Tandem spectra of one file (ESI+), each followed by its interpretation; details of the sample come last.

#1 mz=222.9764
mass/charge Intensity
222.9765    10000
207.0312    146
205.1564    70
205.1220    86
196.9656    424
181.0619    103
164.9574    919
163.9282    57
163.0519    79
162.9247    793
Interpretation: Reads as inorganic or metal-containing ion. Retention 81.9 min.

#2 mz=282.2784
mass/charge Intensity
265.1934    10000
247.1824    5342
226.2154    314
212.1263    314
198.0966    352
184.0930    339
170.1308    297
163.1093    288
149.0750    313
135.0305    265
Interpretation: Ion formula C18H36NO+; adduct and structure open. This scan alone may not settle the call. Some main peaks are unassigned, so the spectrum may be mixed. Retention 82.0 min.

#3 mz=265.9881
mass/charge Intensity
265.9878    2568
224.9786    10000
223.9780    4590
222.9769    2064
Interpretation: Reads as inorganic or metal-containing ion. Retention 82.1 min.

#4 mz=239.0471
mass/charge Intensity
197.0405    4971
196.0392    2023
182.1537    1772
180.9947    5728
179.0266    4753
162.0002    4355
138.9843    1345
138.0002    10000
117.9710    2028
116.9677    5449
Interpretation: Reads as inorganic or metal-containing ion. This scan alone may not settle the call. Retention 82.3 min.

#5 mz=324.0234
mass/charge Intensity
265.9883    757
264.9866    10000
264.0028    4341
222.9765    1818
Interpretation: Mass differences fit C2H4O2 to 264.0028. Tentative formulas, best first: C11H12NNaO7P+ (85% of fragment height); C6H16NO10P2+ (85% of fragment height). Retention 82.4 min.

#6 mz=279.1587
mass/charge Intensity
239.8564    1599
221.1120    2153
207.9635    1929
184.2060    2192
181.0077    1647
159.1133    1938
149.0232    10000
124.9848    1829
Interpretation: Ion C16H23O4+, likely [M+H]+ of C16H22O4; structure open. Retention 82.4 min.

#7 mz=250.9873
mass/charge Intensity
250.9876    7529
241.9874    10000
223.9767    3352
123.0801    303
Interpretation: Reads as inorganic or metal-containing ion. Retention 82.5 min.

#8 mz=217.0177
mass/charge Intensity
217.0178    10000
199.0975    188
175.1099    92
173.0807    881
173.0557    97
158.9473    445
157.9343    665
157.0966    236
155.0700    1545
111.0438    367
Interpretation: By mass alone: 111.0438 C6H7O2+. Retention 82.6 min.

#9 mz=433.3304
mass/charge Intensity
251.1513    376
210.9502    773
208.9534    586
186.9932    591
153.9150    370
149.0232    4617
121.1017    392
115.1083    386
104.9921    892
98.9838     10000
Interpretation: Best ion formula, uncertain: C27H45O4+. This scan alone may not settle the call. Some main peaks are unassigned, so the spectrum may be mixed. Retention 82.8 min.

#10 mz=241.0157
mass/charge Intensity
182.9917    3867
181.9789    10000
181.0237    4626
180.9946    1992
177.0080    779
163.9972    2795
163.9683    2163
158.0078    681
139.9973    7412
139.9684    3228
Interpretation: Reads as calcium adduct ion (CaC4H13N2O5S+). Retention 82.8 min.

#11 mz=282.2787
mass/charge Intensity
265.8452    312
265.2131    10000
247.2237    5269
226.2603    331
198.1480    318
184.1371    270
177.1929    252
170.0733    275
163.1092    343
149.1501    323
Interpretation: Best ion formula, uncertain: C18H36NO+. Some main peaks are unassigned, so the spectrum may be mixed. Retention 83.0 min.

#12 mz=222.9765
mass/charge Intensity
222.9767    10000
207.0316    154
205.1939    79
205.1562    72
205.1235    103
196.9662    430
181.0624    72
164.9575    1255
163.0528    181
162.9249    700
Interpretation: Reads as inorganic or metal-containing ion. Retention 83.0 min.

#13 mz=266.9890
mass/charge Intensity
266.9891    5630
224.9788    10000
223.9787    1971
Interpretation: Reads as inorganic or metal-containing ion. Retention 83.1 min.

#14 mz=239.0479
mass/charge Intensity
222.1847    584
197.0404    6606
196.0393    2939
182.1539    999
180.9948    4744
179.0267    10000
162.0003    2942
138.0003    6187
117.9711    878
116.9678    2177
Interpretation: Reads as inorganic or metal-containing ion. This scan alone may not settle the call. Retention 83.3 min.

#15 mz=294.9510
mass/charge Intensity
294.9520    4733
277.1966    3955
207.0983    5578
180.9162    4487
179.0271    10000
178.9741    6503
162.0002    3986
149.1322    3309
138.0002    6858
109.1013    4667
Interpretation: Unknown. Retention 83.3 min.

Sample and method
Sample origin: Homo sapiens
Instrument: LTQ Orbitrap Velos
Sample metadata: material: Calu-3 2B4 cells; treatment: MERS-CoV expressing RFP infection; time: 7 hours; method: lipidomics, positive mode
Project: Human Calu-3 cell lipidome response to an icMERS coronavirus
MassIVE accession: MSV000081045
